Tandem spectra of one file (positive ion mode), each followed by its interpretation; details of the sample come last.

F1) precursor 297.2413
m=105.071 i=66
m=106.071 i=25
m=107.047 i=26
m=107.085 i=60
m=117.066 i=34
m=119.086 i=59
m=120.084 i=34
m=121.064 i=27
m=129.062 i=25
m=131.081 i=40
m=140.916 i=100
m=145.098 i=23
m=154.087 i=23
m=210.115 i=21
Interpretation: Tentative composition C18H33O3+. Much of the strong signal is not assigned to this ion. Eluted at 13.4 min.

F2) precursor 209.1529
m=103.054 i=20 (C8H7+ (C5H14O2 lost))
m=105.069 i=100 (C8H9+ (C5H12O2 lost))
m=107.049 i=24 (C7H7O+ (C6H14O lost))
m=117.070 i=23
m=119.086 i=35 (C9H11+ (C4H10O2 lost))
m=121.065 i=37 (C8H9O+ (C5H12O lost))
m=123.044 i=66 (C7H7O2+ (C6H14 lost))
m=135.080 i=27 (C9H11O+ (C4H10O lost))
m=137.058 i=26 (C8H9O2+ (C5H12 lost))
m=146.073 i=19
m=151.074 i=52 (C9H11O2+ (C4H10 lost))
m=164.082 i=22
m=166.098 i=21 (C10H14O2+•)
m=179.104 i=67
Interpretation: Likely formula C13H20O2 ([M+H]+, ion C13H21O2+). A better scan would help confirm this. Estimated probability 0.83. Eluted at 13.6 min.

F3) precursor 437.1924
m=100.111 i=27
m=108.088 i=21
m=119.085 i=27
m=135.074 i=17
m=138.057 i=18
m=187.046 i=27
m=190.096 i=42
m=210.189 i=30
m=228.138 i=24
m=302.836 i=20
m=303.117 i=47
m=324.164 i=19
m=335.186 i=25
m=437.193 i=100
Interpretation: Small ions: 119.085 C9H11+, 100.111 C6H14N+. Eluted at 14.2 min.

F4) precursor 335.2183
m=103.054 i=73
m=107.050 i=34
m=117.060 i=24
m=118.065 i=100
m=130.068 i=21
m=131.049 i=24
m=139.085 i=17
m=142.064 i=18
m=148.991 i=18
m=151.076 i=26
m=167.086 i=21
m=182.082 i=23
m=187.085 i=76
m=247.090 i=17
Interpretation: Small ions: 118.065 C8H8N+, 107.050 C7H7O+, 103.054 C8H7+. Eluted at 13.7 min.

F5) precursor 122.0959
m=103.053 i=18
m=104.048 i=5
m=106.065 i=100 (C7H8N+ (CH4 lost))
m=107.072 i=24 (C7H9N+•)
m=120.079 i=42
m=122.094 i=4
Interpretation: [M+H]+ of C8H11N; a weak lead is N,N-Dimethylaniline, CN(C)c1ccccc1 or something close to it. Class: Pyridines and derivatives. Estimated probability 0.57. Eluted at 14.2 min.
Structure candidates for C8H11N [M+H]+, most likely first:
  N,N-Dimethylaniline, CN(C)c1ccccc1, p=33%
  2,4,6-Trimethylpyridine, Cc1cc(C)nc(C)c1, p=5%
  not listed, p=62%

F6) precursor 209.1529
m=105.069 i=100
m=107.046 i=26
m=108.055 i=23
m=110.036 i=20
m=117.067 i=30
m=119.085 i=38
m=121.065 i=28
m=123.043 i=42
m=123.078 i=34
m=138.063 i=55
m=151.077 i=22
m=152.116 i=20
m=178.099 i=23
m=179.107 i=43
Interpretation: Likely formula C13H20O2 ([M+H]+, ion C13H21O2+). Eluted at 13.8 min.

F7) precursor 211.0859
m=113.037 i=2
m=115.053 i=57 (C9H7+ (C4H4N2O lost))
m=116.048 i=8 (C8H6N+ (C5H5NO lost))
m=140.048 i=11 (C10H6N+ (C3H5NO lost))
m=141.057 i=3
m=142.065 i=24 (C10H8N+ (C3H3NO lost))
m=166.063 i=6 (C12H8N+ (CH3NO lost))
m=167.060 i=18 (C11H7N2+ (C2H4O lost))
m=168.068 i=27 (C11H8N2+•)
m=169.075 i=100 (C11H9N2+ (C2H2O lost))
m=192.065 i=6
m=193.074 i=3
Interpretation: [M+H]+ of C13H10N2O; a weak lead is 1-acetyl beta carboline, CC(=O)c1nccc2c1[nH]c1ccccc12 or something close to it. Estimated probability 0.57. Eluted at 13.9 min.
Structure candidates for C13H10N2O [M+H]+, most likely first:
  1-acetyl beta carboline, CC(=O)c1nccc2c1[nH]c1ccccc12, p=23%
  1-(1H-perimidin-2-yl)ethanone, CC(=O)C1=Nc2cccc3cccc(c23)N1, p=6%
  1-(9H-pyrido[3,4-b]indol-4-yl)ethanone, CC(=O)c1cncc2[nH]c3ccccc3c12, p=3%
  not listed, p=68%

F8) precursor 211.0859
m=115.054 i=64 (C9H7+ (C4H4N2O lost))
m=129.057 i=4
m=139.055 i=3
m=140.048 i=12 (C10H6N+ (C3H5NO lost))
m=141.052 i=2
m=142.064 i=12 (C10H8N+ (C3H3NO lost))
m=143.058 i=3
m=165.042 i=3
m=166.066 i=4
m=167.061 i=11 (C11H7N2+ (C2H4O lost))
m=168.067 i=29 (C11H8N2+•)
m=169.075 i=100 (C11H9N2+ (C2H2O lost))
m=192.066 i=10
m=193.075 i=2
Interpretation: [M+H]+ of C13H10N2O; a weak lead is 1-acetyl beta carboline, CC(=O)c1nccc2c1[nH]c1ccccc12 or something close to it. Estimated probability 0.57. Eluted at 14.0 min.
Structure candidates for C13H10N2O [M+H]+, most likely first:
  1-acetyl beta carboline, CC(=O)c1nccc2c1[nH]c1ccccc12, p=23%
  1-(1H-perimidin-2-yl)ethanone, CC(=O)C1=Nc2cccc3cccc(c23)N1, p=6%
  1-(9H-pyrido[3,4-b]indol-4-yl)ethanone, CC(=O)c1cncc2[nH]c3ccccc3c12, p=3%
  not listed, p=68%

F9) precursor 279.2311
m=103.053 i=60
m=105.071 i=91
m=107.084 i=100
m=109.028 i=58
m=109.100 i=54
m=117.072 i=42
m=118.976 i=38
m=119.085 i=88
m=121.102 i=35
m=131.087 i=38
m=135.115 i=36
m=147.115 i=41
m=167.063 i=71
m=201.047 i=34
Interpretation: The ion is C18H31O2+. Eluted at 13.3 min.

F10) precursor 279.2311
m=100.080 i=37
m=100.920 i=21
m=105.069 i=100 (C8H9+ (C10H22O2 lost))
m=107.087 i=17
m=109.075 i=36
m=109.101 i=19 (C8H13+ (C10H18O2 lost))
m=117.070 i=30 (C9H9+ (C9H22O2 lost))
m=119.085 i=32 (C9H11+ (C9H20O2 lost))
m=121.102 i=11
m=131.085 i=42 (C10H11+ (C8H20O2 lost))
m=133.020 i=13
m=149.075 i=10
m=197.080 i=14
m=234.077 i=21
Interpretation: Likely formula C18H30O2 ([M+H]+, ion C18H31O2+). Estimated probability 0.79. Eluted at 14.3 min.

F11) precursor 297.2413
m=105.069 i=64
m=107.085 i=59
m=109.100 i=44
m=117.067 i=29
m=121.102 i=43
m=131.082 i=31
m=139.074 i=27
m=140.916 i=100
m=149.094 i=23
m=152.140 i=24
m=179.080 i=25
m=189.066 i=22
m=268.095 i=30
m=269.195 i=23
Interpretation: Tentative composition C18H33O3+. Much of the strong signal is not assigned to this ion. Eluted at 13.3 min.

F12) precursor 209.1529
m=103.055 i=25
m=105.069 i=100 (C8H9+ (C5H12O2 lost))
m=107.087 i=33
m=117.069 i=16
m=121.062 i=32
m=123.042 i=35
m=123.082 i=21
m=135.080 i=26 (C9H11O+ (C4H10O lost))
m=137.059 i=17 (C8H9O2+ (C5H12 lost))
m=139.078 i=16
m=151.074 i=52 (C9H11O2+ (C4H10 lost))
m=151.112 i=19
m=168.063 i=20
m=179.105 i=59 (C11H15O2+ (C2H6 lost))
Interpretation: Likely formula C13H20O2 ([M+H]+, ion C13H21O2+). A better scan would help confirm this. Estimated probability 0.83. Eluted at 13.7 min.

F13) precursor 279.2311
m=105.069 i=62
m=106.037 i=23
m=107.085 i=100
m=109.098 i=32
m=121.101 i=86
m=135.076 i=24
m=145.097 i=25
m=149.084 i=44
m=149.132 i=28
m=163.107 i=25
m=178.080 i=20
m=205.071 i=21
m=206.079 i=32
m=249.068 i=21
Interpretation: The ion is C18H31O2+. Much of the strong signal is not assigned to this ion. Eluted at 13.4 min.

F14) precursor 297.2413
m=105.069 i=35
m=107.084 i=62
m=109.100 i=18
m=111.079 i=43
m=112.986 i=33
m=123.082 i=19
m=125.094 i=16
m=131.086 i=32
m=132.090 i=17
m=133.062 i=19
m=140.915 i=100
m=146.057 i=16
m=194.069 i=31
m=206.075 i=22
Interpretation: Tentative composition C18H33O3+. Much of the strong signal is not assigned to this ion. Eluted at 13.5 min.

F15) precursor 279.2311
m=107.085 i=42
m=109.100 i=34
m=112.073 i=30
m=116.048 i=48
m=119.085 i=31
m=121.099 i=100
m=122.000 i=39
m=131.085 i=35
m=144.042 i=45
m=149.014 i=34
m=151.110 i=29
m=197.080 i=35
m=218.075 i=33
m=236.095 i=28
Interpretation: The ion is C18H31O2+. Much of the strong signal is not assigned to this ion. Eluted at 13.5 min.

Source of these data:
Study organism: Environmental
Instrument: Agilent 6545 LC/Q-TOF
Treatment: CortisoneAcetate
Medium: GAM medium
Study: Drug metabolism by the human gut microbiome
